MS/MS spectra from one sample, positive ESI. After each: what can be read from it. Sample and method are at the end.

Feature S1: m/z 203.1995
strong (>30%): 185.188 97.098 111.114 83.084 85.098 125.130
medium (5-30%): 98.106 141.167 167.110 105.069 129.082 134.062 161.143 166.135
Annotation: Ion formula probably C12H27O2+. The call may need more than this one scan. Much of the strong signal is not assigned to this ion. RT = 6.1 min

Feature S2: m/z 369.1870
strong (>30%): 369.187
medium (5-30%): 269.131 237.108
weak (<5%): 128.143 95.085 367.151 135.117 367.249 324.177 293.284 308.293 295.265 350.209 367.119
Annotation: By mass alone: 128.143 C8H18N+, 95.085 C7H11+. RT = 6.1 min

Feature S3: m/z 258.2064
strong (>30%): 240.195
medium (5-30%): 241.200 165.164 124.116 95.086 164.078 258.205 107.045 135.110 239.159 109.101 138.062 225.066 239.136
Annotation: Ion formula probably C14H28NO3+. RT = 6.1 min

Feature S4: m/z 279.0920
strong (>30%): 279.092 [C18H16OP+ precursor] 201.045 [C12H10OP+ loss of C6H6]
medium (5-30%): 219.056
weak (<5%): 173.050 261.151 189.165 277.178 261.218 183.052 79.023 221.158 128.059 171.037 183.037
Annotation: [M+H]+ of C18H15OP; best candidate, uncertain: Triphenylphosphine oxide, O=P(c1ccccc1)(c1ccccc1)c1ccccc1. RT = 6.2 min.
Ranked candidates for C18H15OP [M+H]+: 0.62 Triphenylphosphine oxide, O=P(c1ccccc1)(c1ccccc1)c1ccccc1; 0.38 not listed

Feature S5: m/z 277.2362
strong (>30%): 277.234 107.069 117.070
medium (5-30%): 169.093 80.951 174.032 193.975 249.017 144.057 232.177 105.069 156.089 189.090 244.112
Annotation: Mass differences fit C2H7N to 232.177. By mass alone: 107.069 C4H11O3+. RT = 6.1 min

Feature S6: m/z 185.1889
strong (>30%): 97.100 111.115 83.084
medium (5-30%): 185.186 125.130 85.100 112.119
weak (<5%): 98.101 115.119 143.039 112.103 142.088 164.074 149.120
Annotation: By mass alone: 111.115 C8H15+, 97.100 C7H13+. RT = 6.1 min

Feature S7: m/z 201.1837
strong (>30%): 183.173 [C12H23O+ loss of H2O] 165.163 [C12H21+ loss of 2 H2O] 83.083 201.182 [C12H25O2+ precursor] 95.084 109.100 [C8H13+ loss of C4H12O2]
medium (5-30%): 97.100 [C7H13+] 81.068 184.175 85.063 [C5H9O+] 123.115 [C9H15+ loss of C3H10O2] 111.115
weak (<5%): 87.079 105.033
Annotation: Ion formula probably C12H25O2+. RT = 6.2 min

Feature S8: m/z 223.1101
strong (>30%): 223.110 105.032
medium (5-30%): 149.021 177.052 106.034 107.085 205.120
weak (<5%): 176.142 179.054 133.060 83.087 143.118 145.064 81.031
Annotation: The ion is C16H15O+. A better scan would help confirm this. RT = 6.1 min

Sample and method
Source given for the study: Sediment community
Mass spectrometer: maXis
Study design: Standards and controls accompanying a study of the metabolome of Belizean sediment. The runs include pure compound standards, a resin blank and sediment extracts made with different solvents.
Run details: material: sediment extract; method: maXis
Study: Standards and Controls Relating to Belizean Sediment Metabolome Analysis
